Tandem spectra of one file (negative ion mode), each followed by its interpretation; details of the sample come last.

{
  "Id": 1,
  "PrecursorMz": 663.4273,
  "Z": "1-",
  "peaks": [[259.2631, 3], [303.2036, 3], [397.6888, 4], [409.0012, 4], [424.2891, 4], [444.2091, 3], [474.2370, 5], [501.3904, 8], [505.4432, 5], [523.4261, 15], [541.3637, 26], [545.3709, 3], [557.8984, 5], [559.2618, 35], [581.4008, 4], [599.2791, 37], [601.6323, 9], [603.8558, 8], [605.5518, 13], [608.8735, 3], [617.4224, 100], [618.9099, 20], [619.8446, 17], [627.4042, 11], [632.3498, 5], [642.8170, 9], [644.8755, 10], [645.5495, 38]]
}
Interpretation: Best ion formula, uncertain: C41H59O7-. Some main peaks are unassigned, so the spectrum may be mixed. tR 95.8 min. Energy setting: 35.

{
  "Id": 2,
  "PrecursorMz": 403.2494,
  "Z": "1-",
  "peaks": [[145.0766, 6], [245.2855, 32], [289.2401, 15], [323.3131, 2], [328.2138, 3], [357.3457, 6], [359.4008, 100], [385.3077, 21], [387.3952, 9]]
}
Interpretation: Best ion formula, uncertain: C24H35O5-. A better scan would help confirm this. Some main peaks are unassigned, so the spectrum may be mixed. tR 95.2 min. Energy setting: 35.

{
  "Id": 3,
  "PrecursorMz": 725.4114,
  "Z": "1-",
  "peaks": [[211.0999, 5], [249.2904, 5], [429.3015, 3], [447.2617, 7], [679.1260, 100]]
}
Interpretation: Best ion formula, uncertain: C38H61O13-. Some main peaks are unassigned, so the spectrum may be mixed. tR 95.5 min. Energy setting: 35.

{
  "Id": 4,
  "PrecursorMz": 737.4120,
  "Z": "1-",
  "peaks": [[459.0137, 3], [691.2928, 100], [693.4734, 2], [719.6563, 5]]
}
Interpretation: Best ion formula, uncertain: C39H61O13-. Another ion of the same compound would help confirm this. Some main peaks are unassigned, so the spectrum may be mixed. tR 95.6 min. Energy setting: 35.

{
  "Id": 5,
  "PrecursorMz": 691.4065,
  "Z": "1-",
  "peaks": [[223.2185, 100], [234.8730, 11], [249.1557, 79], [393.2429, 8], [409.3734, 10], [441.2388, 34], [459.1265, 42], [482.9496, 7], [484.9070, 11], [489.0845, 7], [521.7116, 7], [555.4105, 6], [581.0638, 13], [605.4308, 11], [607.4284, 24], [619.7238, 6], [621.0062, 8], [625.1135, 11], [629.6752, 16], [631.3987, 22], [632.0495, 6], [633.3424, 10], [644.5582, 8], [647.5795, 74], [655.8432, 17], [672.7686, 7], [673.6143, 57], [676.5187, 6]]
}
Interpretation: Best ion formula, uncertain: C38H59O11-. A better scan would help confirm this. Some main peaks are unassigned, so the spectrum may be mixed. tR 96.2 min. Energy setting: 35.

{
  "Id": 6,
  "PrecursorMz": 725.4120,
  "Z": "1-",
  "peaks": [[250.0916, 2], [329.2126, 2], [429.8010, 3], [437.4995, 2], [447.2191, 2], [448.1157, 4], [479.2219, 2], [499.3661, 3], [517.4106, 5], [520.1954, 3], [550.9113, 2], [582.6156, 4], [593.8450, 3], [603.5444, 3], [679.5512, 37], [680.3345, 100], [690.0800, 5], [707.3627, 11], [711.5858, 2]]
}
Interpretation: Best ion formula, uncertain: C38H61O13-. tR 95.1 min. Energy setting: 35.

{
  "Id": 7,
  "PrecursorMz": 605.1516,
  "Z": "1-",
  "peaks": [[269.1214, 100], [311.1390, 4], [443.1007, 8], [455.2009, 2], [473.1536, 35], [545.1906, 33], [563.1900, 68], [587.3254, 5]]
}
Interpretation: Best ion formula, uncertain: C28H29O15-. A better scan would help confirm this. Some main peaks are unassigned, so the spectrum may be mixed. tR 95.5 min. Energy setting: 35.

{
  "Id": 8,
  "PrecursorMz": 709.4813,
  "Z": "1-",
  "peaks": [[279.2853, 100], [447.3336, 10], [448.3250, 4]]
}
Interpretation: Best ion formula, uncertain: C40H70O8P-. A better scan would help confirm this. Some main peaks are unassigned, so the spectrum may be mixed. tR 95.2 min. Energy setting: 35.

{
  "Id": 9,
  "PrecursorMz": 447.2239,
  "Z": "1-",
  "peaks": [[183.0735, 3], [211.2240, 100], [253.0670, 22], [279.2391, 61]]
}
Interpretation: The ion is C21H35O10-. A better scan would help confirm this. Some main peaks are unassigned, so the spectrum may be mixed. tR 95.2 min. Energy setting: 35.

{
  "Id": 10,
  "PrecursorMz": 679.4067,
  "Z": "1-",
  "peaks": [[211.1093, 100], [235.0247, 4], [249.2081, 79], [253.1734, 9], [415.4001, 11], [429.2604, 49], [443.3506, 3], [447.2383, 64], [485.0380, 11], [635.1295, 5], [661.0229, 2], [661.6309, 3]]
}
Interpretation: Best ion formula, uncertain: C37H59O11-. A better scan would help confirm this. Some main peaks are unassigned, so the spectrum may be mixed. tR 95.6 min. Energy setting: 35.

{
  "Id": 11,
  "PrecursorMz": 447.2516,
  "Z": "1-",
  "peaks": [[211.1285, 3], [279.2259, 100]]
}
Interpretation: Best ion formula, uncertain: C22H40O7P-. A better scan would help confirm this. tR 95.9 min. Energy setting: 35.
Possible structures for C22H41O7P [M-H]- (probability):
CCCCCC=CCC=CCCCCCCCC(=O)OCC(O)COP(=O)(O)OC (0.17)
not listed (0.83)

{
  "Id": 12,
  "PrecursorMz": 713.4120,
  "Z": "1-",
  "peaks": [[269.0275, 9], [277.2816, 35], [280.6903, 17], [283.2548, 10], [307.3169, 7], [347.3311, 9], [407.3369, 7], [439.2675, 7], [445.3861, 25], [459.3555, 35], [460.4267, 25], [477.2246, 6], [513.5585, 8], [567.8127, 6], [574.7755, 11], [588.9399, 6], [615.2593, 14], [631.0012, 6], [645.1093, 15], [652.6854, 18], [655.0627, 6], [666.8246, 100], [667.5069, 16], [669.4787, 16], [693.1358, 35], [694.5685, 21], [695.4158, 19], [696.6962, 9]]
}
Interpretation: Best ion formula, uncertain: C37H61O13-. Some main peaks are unassigned, so the spectrum may be mixed. tR 96.0 min. Energy setting: 35.

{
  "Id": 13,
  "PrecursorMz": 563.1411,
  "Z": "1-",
  "peaks": [[268.9994, 100, "C3H9O14-"], [311.0156, 3], [431.2334, 21], [443.0397, 3], [519.5438, 3], [545.5314, 4]]
}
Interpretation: Best ion formula, uncertain: C26H27O14-. A better scan would help confirm this. tR 96.2 min. Energy setting: 35.

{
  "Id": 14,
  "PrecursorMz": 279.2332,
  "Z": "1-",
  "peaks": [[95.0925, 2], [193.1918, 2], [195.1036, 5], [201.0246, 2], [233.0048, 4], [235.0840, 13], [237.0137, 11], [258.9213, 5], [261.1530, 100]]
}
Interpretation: Best ion formula, uncertain: C18H31O2-. A better scan would help confirm this. Some main peaks are unassigned, so the spectrum may be mixed. tR 96.3 min. Energy setting: 35.

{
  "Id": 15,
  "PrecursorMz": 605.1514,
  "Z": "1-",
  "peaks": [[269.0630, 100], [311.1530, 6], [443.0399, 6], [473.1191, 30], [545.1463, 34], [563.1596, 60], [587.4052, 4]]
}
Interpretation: Best ion formula, uncertain: C28H29O15-. A better scan would help confirm this. tR 96.0 min. Energy setting: 35.

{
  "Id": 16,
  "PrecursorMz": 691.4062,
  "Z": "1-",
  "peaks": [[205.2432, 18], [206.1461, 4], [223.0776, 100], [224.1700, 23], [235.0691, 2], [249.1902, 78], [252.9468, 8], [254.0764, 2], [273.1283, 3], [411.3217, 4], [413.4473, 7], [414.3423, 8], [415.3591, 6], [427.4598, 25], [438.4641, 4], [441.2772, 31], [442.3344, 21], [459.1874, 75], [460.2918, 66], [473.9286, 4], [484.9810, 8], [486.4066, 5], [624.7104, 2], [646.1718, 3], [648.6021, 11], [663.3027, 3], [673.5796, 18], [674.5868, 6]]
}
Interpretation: Best ion formula, uncertain: C38H59O11-. A better scan would help confirm this. tR 95.8 min. Energy setting: 35.

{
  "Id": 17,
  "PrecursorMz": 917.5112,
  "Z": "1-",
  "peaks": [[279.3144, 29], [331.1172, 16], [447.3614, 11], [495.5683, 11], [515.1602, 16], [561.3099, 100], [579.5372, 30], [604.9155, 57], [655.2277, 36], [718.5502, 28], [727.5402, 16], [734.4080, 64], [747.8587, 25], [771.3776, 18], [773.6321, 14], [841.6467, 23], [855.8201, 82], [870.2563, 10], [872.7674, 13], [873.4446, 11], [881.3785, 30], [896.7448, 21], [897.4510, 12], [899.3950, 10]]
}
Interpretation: Best ion formula, uncertain: C46H77O18-. Some main peaks are unassigned, so the spectrum may be mixed. tR 96.5 min. Energy setting: 35.

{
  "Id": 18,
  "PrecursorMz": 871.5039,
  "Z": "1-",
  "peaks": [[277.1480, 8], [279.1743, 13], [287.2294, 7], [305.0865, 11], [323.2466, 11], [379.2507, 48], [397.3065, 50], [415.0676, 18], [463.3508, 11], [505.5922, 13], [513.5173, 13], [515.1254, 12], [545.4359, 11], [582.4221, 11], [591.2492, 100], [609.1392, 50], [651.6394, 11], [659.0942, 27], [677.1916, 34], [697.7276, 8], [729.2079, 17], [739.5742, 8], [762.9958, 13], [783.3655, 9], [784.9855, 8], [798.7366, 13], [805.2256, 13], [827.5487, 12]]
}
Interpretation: Best ion formula, uncertain: C45H75O16-. A better scan would help confirm this. Some main peaks are unassigned, so the spectrum may be mixed. tR 96.4 min. Energy setting: 35.

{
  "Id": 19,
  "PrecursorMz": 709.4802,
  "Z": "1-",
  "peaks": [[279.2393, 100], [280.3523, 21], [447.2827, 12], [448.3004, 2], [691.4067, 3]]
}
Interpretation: Best ion formula, uncertain: C40H70O8P-. A better scan would help confirm this. Some main peaks are unassigned, so the spectrum may be mixed. tR 96.4 min. Energy setting: 35.

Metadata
Listed for the study as a whole: Petroselinum crispum, blank sample
Acquired on: LTQ-FT (Thermo Fisher Scientific)
Sample metadata: cultivar: Paramount; organism: Petroselinum crispum; treatment: greenhouse grown, 15N labeled
Dataset: LC-MS analysis of parsley
Accession: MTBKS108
